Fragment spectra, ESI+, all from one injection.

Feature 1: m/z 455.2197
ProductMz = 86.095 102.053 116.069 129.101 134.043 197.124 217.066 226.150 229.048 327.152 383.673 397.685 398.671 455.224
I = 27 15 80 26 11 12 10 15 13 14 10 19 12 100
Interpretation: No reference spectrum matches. Formula: undetermined. Fragments with one fitting formula: 116.069 C5H10NO2+, 86.095 C5H12N+. Often a marker: 86.095 (leucine or isoleucine immonium); isomers are possible. It comes off at 4.1 min.

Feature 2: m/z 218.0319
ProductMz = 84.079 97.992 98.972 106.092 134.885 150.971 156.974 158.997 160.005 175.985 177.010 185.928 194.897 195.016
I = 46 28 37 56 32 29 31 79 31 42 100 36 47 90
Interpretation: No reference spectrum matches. Formula: undetermined. Precursor loses C3H6 to 175.985. It comes off at 4.2 min.

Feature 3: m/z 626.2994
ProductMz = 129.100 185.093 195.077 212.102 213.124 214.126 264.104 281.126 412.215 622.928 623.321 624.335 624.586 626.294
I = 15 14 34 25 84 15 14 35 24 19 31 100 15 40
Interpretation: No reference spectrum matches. Formula: undetermined. It comes off at 4.0 min.

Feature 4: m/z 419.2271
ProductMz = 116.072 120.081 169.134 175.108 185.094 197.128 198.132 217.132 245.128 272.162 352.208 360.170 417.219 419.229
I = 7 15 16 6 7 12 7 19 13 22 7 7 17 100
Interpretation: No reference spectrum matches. Formula: undetermined. Fragments with one fitting formula: 120.081 C8H10N+. Often a marker: 120.081 (phenylalanine immonium); isomers are possible. It comes off at 4.0 min.

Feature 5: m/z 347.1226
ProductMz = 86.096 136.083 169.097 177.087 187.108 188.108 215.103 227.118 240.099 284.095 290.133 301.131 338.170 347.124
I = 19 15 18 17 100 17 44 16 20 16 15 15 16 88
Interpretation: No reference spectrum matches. Formula: undetermined. Fragments with one fitting formula: 86.096 C5H12N+. Often a marker: 86.096 (leucine or isoleucine immonium); isomers are possible. It comes off at 3.9 min.

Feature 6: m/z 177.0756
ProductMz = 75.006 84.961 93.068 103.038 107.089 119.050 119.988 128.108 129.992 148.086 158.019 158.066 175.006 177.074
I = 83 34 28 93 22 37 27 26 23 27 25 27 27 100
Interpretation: C7H13O5+; most likely C7H12O5 as [M+H]+. No structure assigned. Much of the strong signal is not assigned to this ion. It comes off at 4.0 min.

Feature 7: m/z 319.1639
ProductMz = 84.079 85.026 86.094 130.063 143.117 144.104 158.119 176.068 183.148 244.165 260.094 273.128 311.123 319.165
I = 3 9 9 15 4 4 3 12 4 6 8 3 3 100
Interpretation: Ion formula probably C17H23N2O4+. It comes off at 4.0 min.

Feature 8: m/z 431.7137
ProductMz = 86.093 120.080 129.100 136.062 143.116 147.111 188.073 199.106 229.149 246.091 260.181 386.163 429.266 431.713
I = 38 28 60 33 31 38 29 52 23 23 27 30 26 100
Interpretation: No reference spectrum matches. Formula: undetermined. Fragments with one fitting formula: 147.111 C6H15N2O2+, 120.080 C8H10N+. Often a marker: 120.080 (phenylalanine immonium); isomers are possible. It comes off at 4.0 min.

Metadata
Organism or sample type: Mus musculus
Acquired on: maXis
Health: autism spectrum disorder model
Project: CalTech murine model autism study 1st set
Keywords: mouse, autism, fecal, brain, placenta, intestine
